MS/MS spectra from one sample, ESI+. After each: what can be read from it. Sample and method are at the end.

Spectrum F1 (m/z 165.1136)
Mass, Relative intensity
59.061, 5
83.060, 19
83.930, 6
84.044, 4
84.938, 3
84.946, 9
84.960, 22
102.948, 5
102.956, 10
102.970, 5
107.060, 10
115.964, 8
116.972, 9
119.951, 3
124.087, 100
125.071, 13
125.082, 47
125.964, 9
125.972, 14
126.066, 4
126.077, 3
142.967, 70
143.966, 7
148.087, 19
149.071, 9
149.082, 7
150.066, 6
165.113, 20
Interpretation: Ion formula probably C8H13N4+. Retention 525 s.
Annotated peaks: 59.061 C2H7N2+; 83.060 C4H7N2+ (C4H6N2 lost); 107.060 C6H7N2+ (C2H6N2 lost); 124.087 C6H10N3+ (C2H3N lost); 125.082 C5H9N4+ (C3H4 lost); 148.087 C8H10N3+ (NH3 lost); 149.082 C7H9N4+ (CH4 lost); 165.113 C8H13N4+ precursor

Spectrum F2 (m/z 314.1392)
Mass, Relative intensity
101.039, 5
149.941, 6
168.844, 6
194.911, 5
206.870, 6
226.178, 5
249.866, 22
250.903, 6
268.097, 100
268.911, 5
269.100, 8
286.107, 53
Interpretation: Likely Coumarin 314, CCOC(=O)c1cc2cc3c4c(c2oc1=O)CCCN4CCC3 or a close isomer (C18H19NO4, [M+H]+). Likely class: Coumarins and derivatives. Retention 525 s.
Structure candidates for C18H19NO4 [M+H]+, most likely first: 0.46 Coumarin 314, CCOC(=O)c1cc2cc3c4c(c2oc1=O)CCCN4CCC3; 0.54 other
Annotated peaks: 101.039 C8H5+; 268.097 C16H14NO3+ (C2H6O lost); 286.107 C16H16NO4+ (C2H4 lost)

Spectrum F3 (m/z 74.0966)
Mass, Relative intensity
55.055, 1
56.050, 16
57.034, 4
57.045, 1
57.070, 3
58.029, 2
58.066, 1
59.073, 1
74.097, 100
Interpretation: Ion formula probably C4H12N+. Possibly formed in the source. Retention 526 s.

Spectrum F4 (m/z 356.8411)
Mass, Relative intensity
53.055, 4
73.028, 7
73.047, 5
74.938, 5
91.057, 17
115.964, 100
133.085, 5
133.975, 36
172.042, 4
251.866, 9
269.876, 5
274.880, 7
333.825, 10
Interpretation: Likely inorganic or metal-containing ion. Retention 527 s.

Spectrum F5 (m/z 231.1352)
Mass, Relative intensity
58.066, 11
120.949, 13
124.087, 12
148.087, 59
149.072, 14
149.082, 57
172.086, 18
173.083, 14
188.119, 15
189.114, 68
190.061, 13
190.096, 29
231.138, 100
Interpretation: Ion formula probably C11H15N6+. Retention 527 s.
Structure candidates for C11H14N6 [M+H]+, most likely first: 0.12 Cc1cc(Nc2nc(C)cc(C)n2)nc(N)n1 (in silico); 0.04 Cc1cc(Nc2cc(C3CC3)[nH]n2)nc(N)n1; 0.84 other
Annotated peaks: 58.066 C3H8N+; 124.087 C6H10N3+; 148.087 C8H10N3+ (C3H5N3 lost); 149.082 C7H9N4+ (C4H6N2 lost); 172.086 C10H10N3+ (CH5N3 lost); 189.114 C10H13N4+ (CH2N2 lost); 190.096 C8H10N6+•

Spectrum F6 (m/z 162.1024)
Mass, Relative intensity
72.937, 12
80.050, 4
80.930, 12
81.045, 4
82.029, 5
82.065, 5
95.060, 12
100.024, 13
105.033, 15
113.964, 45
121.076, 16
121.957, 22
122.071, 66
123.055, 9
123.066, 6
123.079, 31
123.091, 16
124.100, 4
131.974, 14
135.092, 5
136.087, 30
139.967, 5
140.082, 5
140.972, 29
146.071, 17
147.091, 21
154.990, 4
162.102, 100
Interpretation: Ion formula probably C9H12N3+. Retention 528 s.

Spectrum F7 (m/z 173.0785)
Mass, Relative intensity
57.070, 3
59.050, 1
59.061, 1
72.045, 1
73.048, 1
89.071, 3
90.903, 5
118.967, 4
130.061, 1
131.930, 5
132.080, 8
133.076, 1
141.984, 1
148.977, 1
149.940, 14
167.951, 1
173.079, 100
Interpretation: Likely inorganic or metal-containing ion. A better scan would help confirm this. Retention 532 s.

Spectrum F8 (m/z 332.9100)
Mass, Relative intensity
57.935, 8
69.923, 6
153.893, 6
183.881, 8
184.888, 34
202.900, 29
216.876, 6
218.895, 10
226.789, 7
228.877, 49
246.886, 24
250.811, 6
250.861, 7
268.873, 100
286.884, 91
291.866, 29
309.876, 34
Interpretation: Likely inorganic or metal-containing ion. Retention 533 s.

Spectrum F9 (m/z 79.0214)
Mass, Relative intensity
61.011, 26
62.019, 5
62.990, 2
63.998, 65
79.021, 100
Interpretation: [M+H]+ of C2H6OS: Dimethyl sulfoxide, C[S+](C)[O-]. Retention 533 s.
Structure candidates for C2H6OS [M+H]+, most likely first: 0.90 Dimethyl sulfoxide, C[S+](C)[O-]; 0.10 other
Annotated peaks: 61.011 C2H5S+ (H2O lost); 79.021 C2H7OS+ precursor

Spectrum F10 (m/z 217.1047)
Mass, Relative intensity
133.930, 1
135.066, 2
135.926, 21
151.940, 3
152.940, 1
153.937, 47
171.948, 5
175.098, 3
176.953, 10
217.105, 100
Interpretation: Likely inorganic or metal-containing ion. A better scan would help confirm this. Retention 533 s.

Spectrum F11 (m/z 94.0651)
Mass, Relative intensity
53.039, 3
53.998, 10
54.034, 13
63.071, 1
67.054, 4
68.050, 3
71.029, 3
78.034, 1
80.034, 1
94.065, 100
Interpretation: Ion formula probably C6H8N+. Retention 534 s.
Annotated peaks: 53.039 C4H5+ (C2H3N lost); 54.034 C3H4N+ (C3H4 lost); 67.054 C5H7+ (HCN lost); 68.050 C4H6N+ (C2H2 lost); 78.034 C5H4N+ (CH4 lost); 94.065 C6H8N+ precursor

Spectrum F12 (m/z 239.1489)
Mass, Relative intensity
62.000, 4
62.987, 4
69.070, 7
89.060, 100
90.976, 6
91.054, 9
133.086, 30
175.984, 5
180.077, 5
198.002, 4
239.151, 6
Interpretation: Tentatively pentaethylene glycol, OCCOCCOCCOCCOCCO (C10H22O6, [M+H]+). Likely class: Organooxygen compounds. Retention 534 s.
Structure candidates for C10H22O6 [M+H]+, most likely first: 0.65 pentaethylene glycol, OCCOCCOCCOCCOCCO; 0.35 other
Annotated peaks: 69.070 C5H9+; 89.060 C4H9O2+; 91.054 C7H7+; 133.086 C6H13O3+; 239.151 C10H23O6+ precursor

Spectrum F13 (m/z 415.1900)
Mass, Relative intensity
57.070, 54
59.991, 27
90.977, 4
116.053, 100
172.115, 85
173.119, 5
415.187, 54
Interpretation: Candidate ion formulas, none certain: C19H31N2O6S+ 0.27. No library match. Retention 536 s.

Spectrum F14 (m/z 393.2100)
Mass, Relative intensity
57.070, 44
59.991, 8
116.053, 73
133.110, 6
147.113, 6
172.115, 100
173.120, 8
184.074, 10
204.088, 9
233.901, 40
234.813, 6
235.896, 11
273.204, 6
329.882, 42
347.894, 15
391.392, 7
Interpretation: Candidate ion formulas, none certain: C23H29N4S+ 0.13. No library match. Retention 536 s.

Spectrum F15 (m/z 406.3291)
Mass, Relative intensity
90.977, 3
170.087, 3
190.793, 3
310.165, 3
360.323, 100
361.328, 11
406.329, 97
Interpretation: Ion formula probably C23H45NNaO3+. A better scan would help confirm this. Retention 537 s.
Structure candidates for C23H45NO3 [M+Na]+, most likely first: 0.14 Serinolamide A, CCCCCCCCCCCCCC=CCCC(=O)N(C)C(CO)COC; 0.03 11-(dodecanoylamino)undecanoic acid, CCCCCCCCCCCC(=O)NCCCCCCCCCCC(=O)O; 0.83 other
Annotated peaks: 360.323 C22H43NNaO+ (CH2O2 lost); 406.329 C23H45NNaO3+ precursor

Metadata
MS platform: Q Exactive
Preparation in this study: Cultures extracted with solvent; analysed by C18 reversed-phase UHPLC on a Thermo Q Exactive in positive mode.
Run details: method: C18 RP-UHPLC positive, Q Exactive; run type: standard
Data set: cheese cultures - Jan 2018
Accession: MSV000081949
